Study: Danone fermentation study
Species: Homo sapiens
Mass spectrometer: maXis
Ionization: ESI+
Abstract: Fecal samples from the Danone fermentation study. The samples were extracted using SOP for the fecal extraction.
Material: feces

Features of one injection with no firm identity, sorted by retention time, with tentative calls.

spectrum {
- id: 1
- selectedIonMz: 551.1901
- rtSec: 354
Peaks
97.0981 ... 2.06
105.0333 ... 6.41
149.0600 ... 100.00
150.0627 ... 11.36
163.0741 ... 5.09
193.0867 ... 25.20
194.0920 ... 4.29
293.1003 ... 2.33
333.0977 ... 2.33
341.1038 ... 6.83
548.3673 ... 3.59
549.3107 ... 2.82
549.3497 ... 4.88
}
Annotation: C30H31O10+; most likely C30H30O10 as [M+H]+. No structure assigned. A better scan would help confirm this.
Possible structures for C30H30O10 [M+H]+ (probability): 0.14 O=C(OCCOCCOC(=O)c1ccccc1C(=O)OCCOCCOC(=O)c1ccccc1)c1ccccc1 (in silico) | 0.86 none of these
Peak formulas, by exact mass: m/z 105.0333 C7H5O+ | m/z 149.0600 C9H9O2+ | m/z 193.0867 C11H13O3+

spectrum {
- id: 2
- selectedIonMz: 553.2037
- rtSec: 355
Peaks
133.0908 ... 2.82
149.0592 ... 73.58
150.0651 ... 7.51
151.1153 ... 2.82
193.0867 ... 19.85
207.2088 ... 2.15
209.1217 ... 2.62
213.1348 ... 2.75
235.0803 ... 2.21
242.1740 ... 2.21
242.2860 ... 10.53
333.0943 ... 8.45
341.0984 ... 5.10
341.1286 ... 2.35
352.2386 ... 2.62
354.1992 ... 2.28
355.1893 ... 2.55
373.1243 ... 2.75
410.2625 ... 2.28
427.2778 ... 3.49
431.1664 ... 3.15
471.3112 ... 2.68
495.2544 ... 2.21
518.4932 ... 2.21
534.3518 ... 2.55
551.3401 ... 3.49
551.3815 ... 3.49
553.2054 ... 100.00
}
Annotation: Tentative composition C28H34NaO10+.
Possible structures for C28H34O10 [M+Na]+ (probability): 0.53 bis[2-(2-benzoyloxyethoxy)ethyl] hexanedioate, O=C(CCCCC(=O)OCCOCCOC(=O)c1ccccc1)OCCOCCOC(=O)c1ccccc1 | 0.47 none of these
Peak formulas, by exact mass: m/z 149.0592 C9H9O2+ | m/z 193.0867 C11H13O3+ | m/z 333.0943 C15H18NaO7+ | m/z 341.0984 C17H18NaO6+ | m/z 431.1664 C21H28NaO8+ | m/z 553.2054 C28H34NaO10+ (precursor)

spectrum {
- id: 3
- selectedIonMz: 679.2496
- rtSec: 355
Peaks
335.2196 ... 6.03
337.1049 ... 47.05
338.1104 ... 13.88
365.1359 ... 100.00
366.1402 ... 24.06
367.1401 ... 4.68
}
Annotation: Tentative formulas, best first: C38H40NaO10+ (93% of fragment height).

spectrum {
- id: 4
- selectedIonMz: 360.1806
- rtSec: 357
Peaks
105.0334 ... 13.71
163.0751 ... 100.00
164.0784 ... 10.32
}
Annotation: [M+NH4]+ of C20H22O5; best candidate, uncertain: Di(propylene glycol) dibenzoate, CC(COCC(C)OC(=O)c1ccccc1)OC(=O)c1ccccc1.
Possible structures for C20H22O5 [M+NH4]+ (probability): 0.51 Di(propylene glycol) dibenzoate, CC(COCC(C)OC(=O)c1ccccc1)OC(=O)c1ccccc1 | 0.14 2-(2-benzoyloxypropoxy)propyl benzoate, CC(COC(=O)c1ccccc1)OCC(C)OC(=O)c1ccccc1 | 0.06 2-(1-benzoyloxypropan-2-yloxy)propyl benzoate, CC(COC(=O)c1ccccc1)OC(C)COC(=O)c1ccccc1 | 0.04 3-(3-benzoyloxypropoxy)propyl benzoate, O=C(OCCCOCCCOC(=O)c1ccccc1)c1ccccc1 | 0.25 none of these
Peak formulas, by exact mass: m/z 105.0334 C7H5O+ | m/z 163.0751 C10H11O2+

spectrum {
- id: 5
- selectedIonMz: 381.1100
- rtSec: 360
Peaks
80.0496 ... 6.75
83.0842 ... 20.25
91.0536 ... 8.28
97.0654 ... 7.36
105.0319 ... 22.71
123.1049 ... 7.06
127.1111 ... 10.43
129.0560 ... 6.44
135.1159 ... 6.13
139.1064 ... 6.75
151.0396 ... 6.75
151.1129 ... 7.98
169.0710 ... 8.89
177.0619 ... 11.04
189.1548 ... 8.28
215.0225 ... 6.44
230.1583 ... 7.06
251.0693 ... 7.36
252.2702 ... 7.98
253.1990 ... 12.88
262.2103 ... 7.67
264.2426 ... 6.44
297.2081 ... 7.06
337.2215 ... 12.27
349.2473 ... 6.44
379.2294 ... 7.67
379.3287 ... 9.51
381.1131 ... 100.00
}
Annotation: Fragments with one fitting formula: 97.0654 C6H9O+, 91.0536 C7H7+, 80.0496 C5H6N+. Often a marker: 91.0536 (benzyl or tropylium); isomers are possible.

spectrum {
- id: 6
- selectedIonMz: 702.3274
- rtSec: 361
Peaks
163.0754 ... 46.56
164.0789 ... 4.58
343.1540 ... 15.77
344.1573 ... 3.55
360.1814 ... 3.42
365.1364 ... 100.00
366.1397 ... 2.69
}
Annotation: Composition C40H48NO10+; not identified further. Another ion of the same compound would help confirm this.

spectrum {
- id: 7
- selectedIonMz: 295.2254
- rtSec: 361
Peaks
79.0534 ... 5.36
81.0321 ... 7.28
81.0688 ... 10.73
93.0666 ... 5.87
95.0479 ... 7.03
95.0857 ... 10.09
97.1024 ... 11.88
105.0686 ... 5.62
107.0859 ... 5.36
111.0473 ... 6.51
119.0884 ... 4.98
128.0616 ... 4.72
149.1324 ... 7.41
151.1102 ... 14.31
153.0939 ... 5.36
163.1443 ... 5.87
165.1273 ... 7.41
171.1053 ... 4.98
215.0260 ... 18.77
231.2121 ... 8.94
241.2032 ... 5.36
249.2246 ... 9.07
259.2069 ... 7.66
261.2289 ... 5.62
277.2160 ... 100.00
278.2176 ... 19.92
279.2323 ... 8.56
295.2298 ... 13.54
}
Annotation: Composition C18H31O3+; not identified further. A better scan would help confirm this.
Peak formulas, by exact mass: m/z 79.0534 C6H7+ | m/z 95.0857 C7H11+ | m/z 107.0859 C8H11+ | m/z 149.1324 C11H17+ | m/z 165.1273 C11H17O+ | m/z 277.2160 C18H29O2+ | m/z 295.2298 C18H31O3+ (precursor)

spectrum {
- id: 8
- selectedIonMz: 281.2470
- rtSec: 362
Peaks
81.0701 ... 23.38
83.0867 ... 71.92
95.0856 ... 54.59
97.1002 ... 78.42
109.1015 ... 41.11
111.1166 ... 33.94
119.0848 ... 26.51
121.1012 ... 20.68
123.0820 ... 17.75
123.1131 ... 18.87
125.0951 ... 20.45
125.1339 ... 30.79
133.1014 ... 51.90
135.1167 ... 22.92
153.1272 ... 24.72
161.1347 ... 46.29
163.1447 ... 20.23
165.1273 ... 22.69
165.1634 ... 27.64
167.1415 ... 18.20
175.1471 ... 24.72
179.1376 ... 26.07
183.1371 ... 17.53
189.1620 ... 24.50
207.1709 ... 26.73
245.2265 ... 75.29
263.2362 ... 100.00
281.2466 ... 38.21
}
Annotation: C18H33O2+; most likely C18H32O2 as [M+H]+. No structure assigned. Class: Fatty Acyls.
Peak formulas, by exact mass: m/z 81.0701 C6H9+ | m/z 95.0856 C7H11+ | m/z 109.1015 C8H13+ | m/z 111.1166 C8H15+ | m/z 119.0848 C9H11+ | m/z 121.1012 C9H13+ | m/z 133.1014 C10H13+ | m/z 135.1167 C10H15+ | m/z 153.1272 C10H17O+ | m/z 165.1273 C11H17O+ | m/z 165.1634 C12H21+ | m/z 183.1371 C11H19O2+ | m/z 245.2265 C18H29+ | m/z 263.2362 C18H31O+ | m/z 281.2466 C18H33O2+ (precursor)

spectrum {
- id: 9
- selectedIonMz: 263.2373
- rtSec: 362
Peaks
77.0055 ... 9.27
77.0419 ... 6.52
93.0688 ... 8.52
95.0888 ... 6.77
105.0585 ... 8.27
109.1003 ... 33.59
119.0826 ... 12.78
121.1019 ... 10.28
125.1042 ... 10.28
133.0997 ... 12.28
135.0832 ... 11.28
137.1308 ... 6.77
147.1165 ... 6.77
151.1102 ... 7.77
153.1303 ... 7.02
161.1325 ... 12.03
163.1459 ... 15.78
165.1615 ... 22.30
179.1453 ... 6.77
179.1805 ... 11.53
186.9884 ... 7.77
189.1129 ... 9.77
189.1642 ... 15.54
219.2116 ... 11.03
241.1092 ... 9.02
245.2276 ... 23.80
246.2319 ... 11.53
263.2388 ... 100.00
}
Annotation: Precursor loses H2O to 245.2276. Fragments with one fitting formula: 161.1325 C12H17+, 147.1165 C11H15+, 121.1019 C9H13+.

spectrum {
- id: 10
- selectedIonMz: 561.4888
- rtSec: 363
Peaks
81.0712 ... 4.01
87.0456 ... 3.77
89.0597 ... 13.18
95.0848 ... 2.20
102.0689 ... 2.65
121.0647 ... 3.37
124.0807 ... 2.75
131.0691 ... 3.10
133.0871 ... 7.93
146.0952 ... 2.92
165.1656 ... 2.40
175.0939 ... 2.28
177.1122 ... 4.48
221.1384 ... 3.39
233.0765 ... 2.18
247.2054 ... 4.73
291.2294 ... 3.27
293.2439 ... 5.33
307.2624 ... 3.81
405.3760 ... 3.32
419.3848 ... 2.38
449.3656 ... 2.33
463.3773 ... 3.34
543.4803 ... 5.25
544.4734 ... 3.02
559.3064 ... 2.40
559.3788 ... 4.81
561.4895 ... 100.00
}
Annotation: Tentative composition C36H65O4+.

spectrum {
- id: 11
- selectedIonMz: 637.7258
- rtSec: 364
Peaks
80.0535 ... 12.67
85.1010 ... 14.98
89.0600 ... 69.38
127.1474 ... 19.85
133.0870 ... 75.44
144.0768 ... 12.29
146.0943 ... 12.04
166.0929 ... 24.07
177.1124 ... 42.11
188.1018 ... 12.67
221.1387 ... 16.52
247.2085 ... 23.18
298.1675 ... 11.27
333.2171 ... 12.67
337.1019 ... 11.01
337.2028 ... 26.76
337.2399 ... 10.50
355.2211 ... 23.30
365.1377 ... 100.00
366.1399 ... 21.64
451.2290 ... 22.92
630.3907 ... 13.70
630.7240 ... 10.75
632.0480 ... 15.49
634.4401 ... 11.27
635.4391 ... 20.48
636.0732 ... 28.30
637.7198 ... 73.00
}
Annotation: Fragments with one fitting formula: 144.0768 C5H10N3O2+, 89.0600 C4H9O2+, 85.1010 C6H13+. Often a marker: 89.0600 (polyethylene glycol unit); isomers are possible.

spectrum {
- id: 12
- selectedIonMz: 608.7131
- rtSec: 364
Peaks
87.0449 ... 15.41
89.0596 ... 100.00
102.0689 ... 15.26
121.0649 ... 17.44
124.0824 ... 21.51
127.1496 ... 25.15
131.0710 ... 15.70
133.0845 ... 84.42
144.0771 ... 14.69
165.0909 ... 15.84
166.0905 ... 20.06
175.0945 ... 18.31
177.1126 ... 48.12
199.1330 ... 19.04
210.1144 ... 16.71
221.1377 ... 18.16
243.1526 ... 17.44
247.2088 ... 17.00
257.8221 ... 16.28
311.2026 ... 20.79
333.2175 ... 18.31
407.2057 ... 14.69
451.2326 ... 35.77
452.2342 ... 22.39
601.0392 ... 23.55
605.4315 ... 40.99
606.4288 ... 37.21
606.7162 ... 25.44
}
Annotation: Fragments with one fitting formula: 144.0771 C5H10N3O2+, 131.0710 C6H11O3+, 121.0649 C8H9O+, 89.0596 C4H9O2+. Often a marker: 89.0596 (polyethylene glycol unit); isomers are possible.

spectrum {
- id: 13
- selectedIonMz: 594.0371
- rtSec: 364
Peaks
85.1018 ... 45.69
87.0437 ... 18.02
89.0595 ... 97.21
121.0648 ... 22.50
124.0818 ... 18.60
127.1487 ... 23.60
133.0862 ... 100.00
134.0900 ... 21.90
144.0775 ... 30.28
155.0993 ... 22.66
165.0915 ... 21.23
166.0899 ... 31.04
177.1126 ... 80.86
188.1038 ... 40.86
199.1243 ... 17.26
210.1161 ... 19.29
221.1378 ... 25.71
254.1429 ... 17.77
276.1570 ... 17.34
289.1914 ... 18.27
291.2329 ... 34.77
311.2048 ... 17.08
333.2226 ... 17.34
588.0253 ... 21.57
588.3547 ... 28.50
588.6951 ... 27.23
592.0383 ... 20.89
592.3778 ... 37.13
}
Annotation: Fragments with one fitting formula: 165.0915 C10H13O2+, 133.0862 C6H13O3+, 127.1487 C9H19+, 121.0648 C8H9O+, 89.0595 C4H9O2+, 87.0437 C4H7O2+, 85.1018 C6H13+. Often a marker: 133.0862 (polyethylene glycol unit), 89.0595 (polyethylene glycol unit); isomers are possible.

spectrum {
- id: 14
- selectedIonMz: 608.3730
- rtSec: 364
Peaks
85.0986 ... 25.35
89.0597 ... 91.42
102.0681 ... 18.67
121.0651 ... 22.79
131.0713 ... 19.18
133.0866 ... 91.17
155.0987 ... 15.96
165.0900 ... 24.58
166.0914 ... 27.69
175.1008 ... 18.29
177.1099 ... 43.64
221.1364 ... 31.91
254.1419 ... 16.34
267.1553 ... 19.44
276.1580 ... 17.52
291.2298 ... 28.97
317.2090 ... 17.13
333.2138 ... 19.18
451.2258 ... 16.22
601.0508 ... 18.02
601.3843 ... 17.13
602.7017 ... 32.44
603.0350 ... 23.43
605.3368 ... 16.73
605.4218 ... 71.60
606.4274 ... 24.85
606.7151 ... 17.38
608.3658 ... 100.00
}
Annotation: Fragments with one fitting formula: 133.0866 C6H13O3+, 121.0651 C8H9O+, 89.0597 C4H9O2+. Often a marker: 133.0866 (polyethylene glycol unit), 89.0597 (polyethylene glycol unit); isomers are possible.

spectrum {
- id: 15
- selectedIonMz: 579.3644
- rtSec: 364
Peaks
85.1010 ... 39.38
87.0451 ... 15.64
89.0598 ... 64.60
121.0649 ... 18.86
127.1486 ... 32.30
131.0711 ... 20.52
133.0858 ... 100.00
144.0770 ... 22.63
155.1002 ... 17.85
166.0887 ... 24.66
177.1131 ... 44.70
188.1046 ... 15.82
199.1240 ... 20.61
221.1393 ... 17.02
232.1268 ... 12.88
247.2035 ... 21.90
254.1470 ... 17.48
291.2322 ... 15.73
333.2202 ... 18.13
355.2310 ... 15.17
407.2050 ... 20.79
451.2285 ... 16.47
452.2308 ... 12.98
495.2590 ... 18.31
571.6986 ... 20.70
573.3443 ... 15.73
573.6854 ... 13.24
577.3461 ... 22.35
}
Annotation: Fragments with one fitting formula: 144.0770 C5H10N3O2+, 133.0858 C6H13O3+, 127.1486 C9H19+, 121.0649 C8H9O+, 89.0598 C4H9O2+, 85.1010 C6H13+. Often a marker: 133.0858 (polyethylene glycol unit), 89.0598 (polyethylene glycol unit); isomers are possible.

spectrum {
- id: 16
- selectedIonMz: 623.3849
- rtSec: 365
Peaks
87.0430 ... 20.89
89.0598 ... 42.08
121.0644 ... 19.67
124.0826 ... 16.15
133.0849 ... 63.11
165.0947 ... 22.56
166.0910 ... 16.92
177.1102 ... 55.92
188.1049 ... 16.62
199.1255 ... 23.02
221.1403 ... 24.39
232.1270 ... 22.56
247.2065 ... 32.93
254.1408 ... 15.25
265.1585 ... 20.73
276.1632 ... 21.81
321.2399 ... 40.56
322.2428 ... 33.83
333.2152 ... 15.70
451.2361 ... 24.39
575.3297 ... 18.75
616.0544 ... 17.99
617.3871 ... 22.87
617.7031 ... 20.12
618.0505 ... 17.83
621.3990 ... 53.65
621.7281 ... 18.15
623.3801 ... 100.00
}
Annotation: Fragments with one fitting formula: 89.0598 C4H9O2+. Often a marker: 89.0598 (polyethylene glycol unit); isomers are possible.

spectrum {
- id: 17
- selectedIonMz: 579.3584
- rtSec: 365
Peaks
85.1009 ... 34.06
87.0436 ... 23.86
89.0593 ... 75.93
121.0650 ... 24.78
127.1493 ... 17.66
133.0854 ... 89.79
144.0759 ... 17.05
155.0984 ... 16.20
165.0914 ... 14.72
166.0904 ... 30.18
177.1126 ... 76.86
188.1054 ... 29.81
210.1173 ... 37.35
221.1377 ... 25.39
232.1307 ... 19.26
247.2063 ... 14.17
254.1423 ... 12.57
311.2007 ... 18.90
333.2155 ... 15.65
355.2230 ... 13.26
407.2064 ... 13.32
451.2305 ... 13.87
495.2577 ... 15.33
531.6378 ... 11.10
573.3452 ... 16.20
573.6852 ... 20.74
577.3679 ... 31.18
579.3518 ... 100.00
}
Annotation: Fragments with one fitting formula: 165.0914 C10H13O2+, 121.0650 C8H9O+, 89.0593 C4H9O2+, 87.0436 C4H7O2+, 85.1009 C6H13+. Often a marker: 89.0593 (polyethylene glycol unit); isomers are possible.

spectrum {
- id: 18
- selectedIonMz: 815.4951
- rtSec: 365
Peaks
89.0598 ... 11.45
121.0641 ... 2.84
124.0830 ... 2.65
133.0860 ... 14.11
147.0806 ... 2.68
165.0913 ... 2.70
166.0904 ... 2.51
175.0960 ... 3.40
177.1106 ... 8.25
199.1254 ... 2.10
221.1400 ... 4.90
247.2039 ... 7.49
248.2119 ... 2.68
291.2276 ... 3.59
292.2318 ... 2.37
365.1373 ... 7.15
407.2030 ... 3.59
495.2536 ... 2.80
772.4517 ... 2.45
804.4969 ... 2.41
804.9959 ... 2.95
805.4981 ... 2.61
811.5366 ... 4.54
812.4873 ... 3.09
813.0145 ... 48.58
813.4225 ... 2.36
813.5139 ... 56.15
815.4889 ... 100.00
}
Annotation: Fragments with one fitting formula: 133.0860 C6H13O3+, 89.0598 C4H9O2+. Often a marker: 133.0860 (polyethylene glycol unit), 89.0598 (polyethylene glycol unit); isomers are possible.

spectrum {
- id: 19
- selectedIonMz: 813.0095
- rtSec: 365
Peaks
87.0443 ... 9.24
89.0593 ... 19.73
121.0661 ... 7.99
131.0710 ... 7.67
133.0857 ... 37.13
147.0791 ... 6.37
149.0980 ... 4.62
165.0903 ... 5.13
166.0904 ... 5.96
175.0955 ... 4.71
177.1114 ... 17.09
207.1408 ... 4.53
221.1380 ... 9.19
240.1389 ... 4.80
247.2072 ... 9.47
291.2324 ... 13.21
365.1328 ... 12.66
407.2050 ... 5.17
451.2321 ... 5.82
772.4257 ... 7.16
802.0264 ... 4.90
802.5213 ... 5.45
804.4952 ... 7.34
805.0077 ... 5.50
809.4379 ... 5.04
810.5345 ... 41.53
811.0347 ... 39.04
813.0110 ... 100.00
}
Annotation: Fragments with one fitting formula: 133.0857 C6H13O3+, 89.0593 C4H9O2+, 87.0443 C4H7O2+. Often a marker: 133.0857 (polyethylene glycol unit), 89.0593 (polyethylene glycol unit); isomers are possible.
